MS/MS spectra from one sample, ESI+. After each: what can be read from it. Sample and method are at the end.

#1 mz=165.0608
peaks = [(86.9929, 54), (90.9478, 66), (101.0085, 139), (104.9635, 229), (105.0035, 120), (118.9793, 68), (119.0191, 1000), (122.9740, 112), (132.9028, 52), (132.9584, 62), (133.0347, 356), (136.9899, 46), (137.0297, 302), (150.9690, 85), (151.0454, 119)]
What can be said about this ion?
Probably not a sample metabolite as such: magnesium adduct ion, MgC4H13O5+. A better scan would help confirm this. Retention time: 24.9 min.

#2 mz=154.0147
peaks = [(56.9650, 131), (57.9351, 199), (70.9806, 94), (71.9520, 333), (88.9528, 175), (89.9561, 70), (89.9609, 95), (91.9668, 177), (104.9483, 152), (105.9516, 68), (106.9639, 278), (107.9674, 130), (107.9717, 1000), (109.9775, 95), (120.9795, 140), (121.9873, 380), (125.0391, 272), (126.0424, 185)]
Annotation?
Likely inorganic or metal-containing ion. Retention time: 24.9 min.

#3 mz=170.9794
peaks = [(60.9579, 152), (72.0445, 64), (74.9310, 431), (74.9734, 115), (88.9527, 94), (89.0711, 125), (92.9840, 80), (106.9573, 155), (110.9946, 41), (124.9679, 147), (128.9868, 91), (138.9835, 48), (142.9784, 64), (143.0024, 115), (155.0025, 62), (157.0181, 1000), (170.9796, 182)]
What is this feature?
Probably not a sample metabolite as such: chromium adduct ion, CrC2H7N4S+. Retention time: 24.9 min.

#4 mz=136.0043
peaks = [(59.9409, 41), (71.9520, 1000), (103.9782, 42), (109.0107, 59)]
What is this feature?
Likely inorganic or metal-containing ion. A better scan would help confirm this. Retention time: 24.9 min.

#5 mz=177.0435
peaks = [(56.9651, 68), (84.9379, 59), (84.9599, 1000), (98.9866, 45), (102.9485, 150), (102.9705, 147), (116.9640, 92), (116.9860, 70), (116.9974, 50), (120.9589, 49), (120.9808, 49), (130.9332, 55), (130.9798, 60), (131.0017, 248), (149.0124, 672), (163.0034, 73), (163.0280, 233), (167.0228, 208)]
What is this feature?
Probably not a sample metabolite as such: calcium adduct ion, CaC5H13O4+. Retention time: 24.9 min.

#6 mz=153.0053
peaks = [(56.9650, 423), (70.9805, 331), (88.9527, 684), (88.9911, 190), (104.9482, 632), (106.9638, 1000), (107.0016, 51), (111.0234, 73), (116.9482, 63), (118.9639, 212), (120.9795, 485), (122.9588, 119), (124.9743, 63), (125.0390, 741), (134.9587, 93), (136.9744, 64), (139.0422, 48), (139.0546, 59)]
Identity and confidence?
Likely inorganic or metal-containing ion. Retention time: 25.0 min.

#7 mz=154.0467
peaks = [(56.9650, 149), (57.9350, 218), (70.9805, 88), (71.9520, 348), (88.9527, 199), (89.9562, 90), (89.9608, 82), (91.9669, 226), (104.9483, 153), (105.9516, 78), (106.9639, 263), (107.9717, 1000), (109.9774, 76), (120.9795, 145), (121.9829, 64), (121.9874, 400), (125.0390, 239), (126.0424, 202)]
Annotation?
Likely inorganic or metal-containing ion. Retention time: 25.0 min.

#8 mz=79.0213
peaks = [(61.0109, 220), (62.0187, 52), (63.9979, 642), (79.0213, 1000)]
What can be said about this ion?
C2H6OS, seen as [M+H]+; assigned to Dimethyl sulfoxide, C[S+](C)[O-]. Retention time: 25.0 min.
Candidates for C2H6OS [M+H]+, with the chance of each: Dimethyl sulfoxide, C[S+](C)[O-], p=0.90 | not listed, p=0.10
Assigned peaks: 61.0109 = C2H5S+ (H2O lost) | 79.0213 = C2H7OS+ precursor

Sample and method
Mass spectrometer: Q Exactive HF
Study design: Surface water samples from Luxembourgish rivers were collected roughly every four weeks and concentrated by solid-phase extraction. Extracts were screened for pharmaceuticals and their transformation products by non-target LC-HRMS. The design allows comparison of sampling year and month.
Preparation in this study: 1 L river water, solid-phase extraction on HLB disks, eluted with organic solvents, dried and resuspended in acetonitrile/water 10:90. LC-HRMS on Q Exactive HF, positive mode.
Sample: setting: river, Luxembourg monitoring; method: LC-HRMS Q Exactive HF, positive mode; extract: solid-phase extraction (HLB disk), acetonitrile/water 10:90; material: river surface water
Data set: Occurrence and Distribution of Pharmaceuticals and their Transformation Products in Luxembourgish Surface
